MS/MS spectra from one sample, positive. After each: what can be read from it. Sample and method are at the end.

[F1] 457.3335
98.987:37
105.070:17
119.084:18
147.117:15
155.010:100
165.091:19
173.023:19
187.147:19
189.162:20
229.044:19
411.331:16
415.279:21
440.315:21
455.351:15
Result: Best ion formula, uncertain: C29H45O4+. This scan alone may not settle the call. Much of the strong signal is not assigned to this ion. Observed at 4.0 min.

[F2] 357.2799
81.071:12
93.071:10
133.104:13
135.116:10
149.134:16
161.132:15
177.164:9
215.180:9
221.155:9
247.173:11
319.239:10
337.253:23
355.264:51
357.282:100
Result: Low-mass fragments fit 149.134 C11H17+, 93.071 C7H9+, 81.071 C6H9+. Candidate ion formulas, none certain: C24H37O2+ (score 0.48, explains 74%). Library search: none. Observed at 4.0 min.

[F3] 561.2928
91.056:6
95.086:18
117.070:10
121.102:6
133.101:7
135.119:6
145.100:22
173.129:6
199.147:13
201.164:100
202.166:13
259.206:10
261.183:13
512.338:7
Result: Low-mass fragments fit 133.101 C10H13+, 121.102 C9H13+, 117.070 C9H9+, 95.086 C7H11+. No confident formula. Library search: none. Observed at 4.0 min.

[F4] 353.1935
95.086:9 = C7H11+
109.099:3
119.089:3
131.081:3
135.119:2
151.148:10 = C11H19+
163.152:4
233.151:3 = C13H22NaO2+
291.192:7 = C16H28NaO3+ (loss of CH2O3)
293.136:3 = C14H22NaO5+ (loss of C3H8O)
293.171:34 = C15H26NaO4+ (loss of C2H4O2)
294.168:3
351.216:15
353.193:100 = precursor
Result: Best ion formula, uncertain: C17H30NaO6+. Estimated probability 0.83. Observed at 4.0 min.

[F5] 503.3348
105.070:31 = C8H9+
121.101:28 = C9H13+
131.086:26 = C10H11+
145.101:31 = C11H13+
163.147:28 = C12H19+
173.130:29
177.163:32 = C13H21+
191.145:43
201.162:94 = C15H21+
203.178:100 = C15H23+
204.184:27
411.327:36 = C28H43O2+ (loss of C2H4O4)
439.318:39 = C29H43O3+ (loss of CH2O2 + H2O)
457.334:84 = C29H45O4+ (loss of CH2O2)
Result: [M+H]+ of C30H46O6; best candidate, uncertain: Medicagenic acid, CC1(C)CCC2(C(=O)O)CCC3(C)C(=CCC4C5(C)CC(O)C(O)C(C)(C(=O)O)C5CCC43C)C2C1. Estimated probability 0.66. Observed at 4.0 min.
Chance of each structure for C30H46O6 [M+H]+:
- Medicagenic acid, CC1(C)CCC2(C(=O)O)CCC3(C)C(=CCC4C5(C)CC(O)C(O)C(C)(C(=O)O)C5CCC43C)C2C1 (66%)
- something else (34%)

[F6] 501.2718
79.054:12 = C6H7+
81.072:9
95.086:10 = C7H11+
107.086:13 = C8H11+
117.070:19 = C9H9+
119.084:10
135.118:14 = C10H15+
145.103:11
159.117:13 = C12H15+
175.149:9 = C13H19+
201.163:100 = C15H21+
203.176:9
457.325:9
499.296:15
Result: Ion C25H41O10+, likely [M+H]+ of C25H40O10; structure open. This scan alone may not settle the call. Estimated probability 0.76. Observed at 4.0 min.

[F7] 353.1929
81.073:7
93.070:6 = C7H9+
95.087:13
109.101:7 = C8H13+
115.057:6
133.087:4 = C6H13O3+
135.117:6 = C10H15+
151.146:7
233.149:5 = C13H22NaO2+
293.176:28 = C17H25O4+ (loss of H5NaO2)
294.190:4
337.254:5
351.213:11
353.193:100 = precursor
Result: Best ion formula, uncertain: C17H30NaO6+. This scan alone may not settle the call. Estimated probability 0.80. Observed at 4.0 min.

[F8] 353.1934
81.070:2 = C6H9+
83.008:2
95.086:10 = C7H11+
143.088:2
149.127:2
151.150:4
152.153:3
211.164:2
233.153:5 = C15H21O2+
291.189:2
293.173:32 = C15H26NaO4+ (loss of C2H4O2)
294.173:5
351.212:10
353.193:100 = precursor
Result: Best ion formula, uncertain: C17H30NaO6+. This scan alone may not settle the call. Estimated probability 0.81. Observed at 4.0 min.

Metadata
Source: Homo sapiens
Mass spectrometer: maXis
Study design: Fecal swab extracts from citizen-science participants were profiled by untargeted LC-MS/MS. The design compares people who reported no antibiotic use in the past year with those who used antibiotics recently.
Method: RP C18 LC-MS/MS positive, maXis qTOF
Extract: 90% ethanol
Material: feces (swab extract)
Project: AMG 500 antibiotics 09222016
Accession: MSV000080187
